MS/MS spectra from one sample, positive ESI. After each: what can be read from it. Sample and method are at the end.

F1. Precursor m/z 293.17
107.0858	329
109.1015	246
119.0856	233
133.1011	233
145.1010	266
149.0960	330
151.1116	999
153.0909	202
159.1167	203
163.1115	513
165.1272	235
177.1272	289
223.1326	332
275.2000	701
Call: Small ions: 165.1272 C11H17O+, 159.1167 C12H15+, 151.1116 C10H15O+, 149.0960 C10H13O+, 133.1011 C10H13+, 119.0856 C9H11+, 109.1015 C8H13+, 107.0858 C8H11+. RT 4.0 min.

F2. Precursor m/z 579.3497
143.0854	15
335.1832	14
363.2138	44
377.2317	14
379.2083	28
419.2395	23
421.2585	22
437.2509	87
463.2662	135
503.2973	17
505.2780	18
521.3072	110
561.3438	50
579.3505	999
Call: Small ions: 143.0854 C11H11+. RT 4.1 min.

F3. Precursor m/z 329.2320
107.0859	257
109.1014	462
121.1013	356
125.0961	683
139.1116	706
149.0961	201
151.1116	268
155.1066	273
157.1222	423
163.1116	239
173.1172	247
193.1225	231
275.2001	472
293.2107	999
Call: Small ions: 173.1172 C9H17O3+, 157.1222 C9H17O2+, 155.1066 C9H15O2+, 151.1116 C10H15O+, 139.1116 C9H15O+, 125.0961 C8H13O+, 109.1014 C8H13+, 107.0859 C8H11+. RT 4.1 min.

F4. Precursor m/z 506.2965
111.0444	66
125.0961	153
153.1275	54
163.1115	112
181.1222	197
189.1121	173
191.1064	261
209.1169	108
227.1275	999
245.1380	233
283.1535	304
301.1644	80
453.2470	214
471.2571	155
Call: Small ions: 163.1115 C11H15O+, 153.1275 C10H17O+, 125.0961 C8H13O+, 111.0444 C6H7O2+. RT 4.1 min.

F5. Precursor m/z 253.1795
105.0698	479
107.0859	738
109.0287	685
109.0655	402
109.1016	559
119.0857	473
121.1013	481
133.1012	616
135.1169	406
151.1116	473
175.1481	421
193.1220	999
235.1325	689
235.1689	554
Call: Small ions: 151.1116 C10H15O+, 135.1169 C10H15+, 133.1012 C10H13+, 119.0857 C9H11+, 109.1016 C8H13+, 109.0655 C7H9O+, 109.0287 C6H5O2+, 107.0859 C8H11+, 105.0698 C8H9+. RT 4.1 min.

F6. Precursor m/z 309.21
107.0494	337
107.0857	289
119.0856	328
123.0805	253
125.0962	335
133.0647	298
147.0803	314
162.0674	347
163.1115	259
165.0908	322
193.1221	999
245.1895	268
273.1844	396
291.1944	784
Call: Small ions: 119.0856 C9H11+, 107.0857 C8H11+, 107.0494 C7H7O+. RT 4.1 min.

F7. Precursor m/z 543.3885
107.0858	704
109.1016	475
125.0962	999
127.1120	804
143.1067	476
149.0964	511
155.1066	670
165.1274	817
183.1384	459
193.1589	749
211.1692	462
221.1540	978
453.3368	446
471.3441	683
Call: Small ions: 165.1274 C11H17O+, 155.1066 C9H15O2+, 149.0964 C10H13O+, 143.1067 C8H15O2+, 127.1120 C8H15O+, 125.0962 C8H13O+, 109.1016 C8H13+, 107.0858 C8H11+. RT 4.2 min.

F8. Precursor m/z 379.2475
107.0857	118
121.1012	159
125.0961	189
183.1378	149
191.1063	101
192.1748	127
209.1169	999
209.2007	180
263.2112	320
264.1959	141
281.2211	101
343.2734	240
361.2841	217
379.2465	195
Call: Small ions: 125.0961 C8H13O+, 107.0857 C8H11+. RT 4.2 min.

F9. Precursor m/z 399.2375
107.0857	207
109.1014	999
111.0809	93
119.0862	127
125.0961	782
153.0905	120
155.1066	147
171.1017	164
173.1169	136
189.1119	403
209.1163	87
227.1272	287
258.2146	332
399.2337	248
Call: Small ions: 171.1017 C9H15O3+, 155.1066 C9H15O2+, 125.0961 C8H13O+, 119.0862 C9H11+, 111.0809 C7H11O+, 109.1014 C8H13+, 107.0857 C8H11+. RT 4.2 min.

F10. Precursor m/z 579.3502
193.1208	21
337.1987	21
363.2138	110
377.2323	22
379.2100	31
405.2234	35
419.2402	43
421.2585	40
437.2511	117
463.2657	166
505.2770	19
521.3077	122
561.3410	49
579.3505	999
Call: No confident match or formula. RT 4.2 min.

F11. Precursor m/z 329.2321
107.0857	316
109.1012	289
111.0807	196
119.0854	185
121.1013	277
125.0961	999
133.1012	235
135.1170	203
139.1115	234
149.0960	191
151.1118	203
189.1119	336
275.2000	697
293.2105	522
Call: Small ions: 151.1118 C10H15O+, 139.1115 C9H15O+, 135.1170 C10H15+, 125.0961 C8H13O+, 119.0854 C9H11+, 111.0807 C7H11O+, 109.1012 C8H13+, 107.0857 C8H11+. RT 4.2 min.

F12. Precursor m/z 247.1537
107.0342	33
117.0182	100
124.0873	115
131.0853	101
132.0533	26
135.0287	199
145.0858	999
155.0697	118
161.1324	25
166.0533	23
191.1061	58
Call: Small ions: 145.0858 C7H13O3+. RT 4.3 min.

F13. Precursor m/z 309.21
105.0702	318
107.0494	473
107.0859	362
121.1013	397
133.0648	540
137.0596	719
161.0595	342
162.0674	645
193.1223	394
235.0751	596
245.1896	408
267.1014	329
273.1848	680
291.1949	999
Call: Small ions: 107.0859 C8H11+, 107.0494 C7H7O+, 105.0702 C8H9+. RT 4.3 min.

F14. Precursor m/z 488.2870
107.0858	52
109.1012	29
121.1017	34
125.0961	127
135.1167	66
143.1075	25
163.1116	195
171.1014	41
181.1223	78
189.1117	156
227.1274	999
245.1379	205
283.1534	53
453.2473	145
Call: Small ions: 163.1116 C11H15O+, 135.1167 C10H15+, 125.0961 C8H13O+, 107.0858 C8H11+. RT 4.4 min.

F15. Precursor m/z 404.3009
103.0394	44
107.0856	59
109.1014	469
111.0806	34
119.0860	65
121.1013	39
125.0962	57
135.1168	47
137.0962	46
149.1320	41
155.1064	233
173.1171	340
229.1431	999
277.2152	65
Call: Small ions: 173.1171 C9H17O3+, 125.0962 C8H13O+, 119.0860 C9H11+, 109.1014 C8H13+, 107.0856 C8H11+. RT 4.4 min.

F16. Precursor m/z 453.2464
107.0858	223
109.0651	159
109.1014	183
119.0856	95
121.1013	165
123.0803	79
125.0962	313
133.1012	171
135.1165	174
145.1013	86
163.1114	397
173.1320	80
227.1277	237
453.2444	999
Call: The ion at 227.1277 would be the monomer if this is a proton-bound dimer. Small ions: 173.1320 C13H17+, 145.1013 C11H13+, 135.1165 C10H15+, 133.1012 C10H13+, 125.0962 C8H13O+, 123.0803 C8H11O+, 119.0856 C9H11+, 109.1014 C8H13+, 109.0651 C7H9O+, 107.0858 C8H11+. RT 4.4 min.

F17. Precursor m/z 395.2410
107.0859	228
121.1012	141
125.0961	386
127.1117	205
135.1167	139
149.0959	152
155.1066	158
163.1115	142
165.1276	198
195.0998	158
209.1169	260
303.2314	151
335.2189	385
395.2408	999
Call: Small ions: 165.1276 C11H17O+, 163.1115 C11H15O+, 155.1066 C9H15O2+, 149.0959 C10H13O+, 135.1167 C10H15+, 127.1117 C8H15O+, 125.0961 C8H13O+, 107.0859 C8H11+. RT 4.4 min.

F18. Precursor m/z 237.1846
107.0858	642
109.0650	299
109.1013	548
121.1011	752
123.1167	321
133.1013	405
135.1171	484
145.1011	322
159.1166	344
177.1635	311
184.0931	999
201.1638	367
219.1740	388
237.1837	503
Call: Small ions: 135.1171 C10H15+, 133.1013 C10H13+, 123.1167 C9H15+, 109.1013 C8H13+, 109.0650 C7H9O+, 107.0858 C8H11+. RT 4.4 min.

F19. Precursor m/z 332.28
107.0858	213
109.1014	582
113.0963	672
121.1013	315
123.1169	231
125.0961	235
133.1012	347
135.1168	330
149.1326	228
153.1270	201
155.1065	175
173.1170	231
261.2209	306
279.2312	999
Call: Small ions: 125.0961 C8H13O+, 123.1169 C9H15+, 113.0963 C7H13O+, 109.1014 C8H13+, 107.0858 C8H11+. RT 4.4 min.

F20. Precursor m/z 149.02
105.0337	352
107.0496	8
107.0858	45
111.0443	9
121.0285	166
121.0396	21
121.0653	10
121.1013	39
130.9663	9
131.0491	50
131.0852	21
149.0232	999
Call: Not annotated. RT 4.4 min.

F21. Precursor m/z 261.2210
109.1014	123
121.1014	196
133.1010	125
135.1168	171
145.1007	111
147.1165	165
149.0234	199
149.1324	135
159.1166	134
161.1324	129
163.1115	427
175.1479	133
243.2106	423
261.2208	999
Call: Small ions: 161.1324 C12H17+, 159.1166 C12H15+, 149.1324 C11H17+, 147.1165 C11H15+, 145.1007 C11H13+, 135.1168 C10H15+, 133.1010 C10H13+, 109.1014 C8H13+. RT 4.5 min.

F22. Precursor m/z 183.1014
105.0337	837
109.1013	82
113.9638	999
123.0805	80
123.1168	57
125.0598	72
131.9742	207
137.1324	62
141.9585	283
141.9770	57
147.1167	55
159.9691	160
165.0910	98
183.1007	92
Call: Small ions: 125.0598 C7H9O2+, 123.1168 C9H15+, 123.0805 C8H11O+, 109.1013 C8H13+. RT 4.5 min.

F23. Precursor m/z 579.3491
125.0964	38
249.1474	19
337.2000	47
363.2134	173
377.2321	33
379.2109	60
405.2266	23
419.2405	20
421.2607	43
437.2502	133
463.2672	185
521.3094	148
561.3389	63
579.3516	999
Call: Small ions: 125.0964 C8H13O+. RT 4.5 min.

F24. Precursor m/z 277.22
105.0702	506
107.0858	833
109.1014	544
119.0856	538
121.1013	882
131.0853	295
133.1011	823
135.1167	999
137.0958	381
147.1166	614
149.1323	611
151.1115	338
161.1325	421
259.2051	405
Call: Unknown. RT 4.5 min.

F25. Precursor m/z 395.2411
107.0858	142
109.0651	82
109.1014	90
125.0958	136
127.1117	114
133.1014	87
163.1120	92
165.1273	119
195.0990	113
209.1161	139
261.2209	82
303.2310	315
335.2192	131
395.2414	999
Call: Small ions: 165.1273 C11H17O+, 163.1120 C11H15O+, 133.1014 C10H13+, 127.1117 C8H15O+, 109.1014 C8H13+, 109.0651 C7H9O+, 107.0858 C8H11+. RT 4.5 min.

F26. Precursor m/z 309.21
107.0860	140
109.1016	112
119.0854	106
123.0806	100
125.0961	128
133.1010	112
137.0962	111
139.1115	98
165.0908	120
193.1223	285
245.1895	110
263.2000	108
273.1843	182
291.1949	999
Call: Small ions: 133.1010 C10H13+, 119.0854 C9H11+, 109.1016 C8H13+, 107.0860 C8H11+. RT 4.6 min.

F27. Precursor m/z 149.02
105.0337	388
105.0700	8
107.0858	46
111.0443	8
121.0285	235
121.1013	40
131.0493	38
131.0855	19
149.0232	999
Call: Unassigned. RT 4.6 min.

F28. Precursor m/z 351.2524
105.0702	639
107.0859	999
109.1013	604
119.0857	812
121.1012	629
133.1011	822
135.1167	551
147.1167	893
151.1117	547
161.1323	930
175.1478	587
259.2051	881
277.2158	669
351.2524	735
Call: Small ions: 161.1323 C12H17+, 151.1117 C10H15O+, 147.1167 C11H15+, 135.1167 C10H15+, 133.1011 C10H13+, 119.0857 C9H11+, 109.1013 C8H13+, 107.0859 C8H11+, 105.0702 C8H9+. RT 4.6 min.

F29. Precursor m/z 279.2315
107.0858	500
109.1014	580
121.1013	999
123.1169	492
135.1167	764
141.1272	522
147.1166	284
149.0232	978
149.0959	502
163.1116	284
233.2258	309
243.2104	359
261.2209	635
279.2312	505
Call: Small ions: 163.1116 C11H15O+, 149.0959 C10H13O+, 147.1166 C11H15+, 141.1272 C9H17O+, 135.1167 C10H15+, 123.1169 C9H15+, 109.1014 C8H13+, 107.0858 C8H11+. RT 4.6 min.

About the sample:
The study covers: Homo sapiens, Felis catus
MS platform: qExactive
Preparation in this study: Swabs extracted 2 h in 70% methanol, dried, redissolved in methanol; Vanquish UHPLC C18 Kinetex column, water/acetonitrile with 0.1% formic acid gradient, QExactive positive mode data-dependent MS/MS.
Extract: 70% methanol swab extract
Method: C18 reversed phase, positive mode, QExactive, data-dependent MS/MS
Title: Fermentation Festival Samples GNPS
MassIVE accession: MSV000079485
